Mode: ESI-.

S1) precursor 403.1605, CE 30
[59.0139, 10000][C2H3O2-] [61.9884, 2576]
[70.7073, 2673] [87.5189, 2598]
[113.0615, 2690][C6H9O2-] [259.5233, 2439]
ID: Composition C18H27O10-; not identified further. The spectrum may be mixed. RT = 0.5 min

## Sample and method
Source: Caenorhabditis elegans
Acquired on: Thermo Orbitrap ID-X Tribrid
Sample metadata: genotype: wild type; time: day 1 adult; material: whole worms (day 1 adults); method: negative mode lipidomics, C18; medium: NGM plates with OP50, 51 mM NaCl; sample source: C.Elegans tissue
Data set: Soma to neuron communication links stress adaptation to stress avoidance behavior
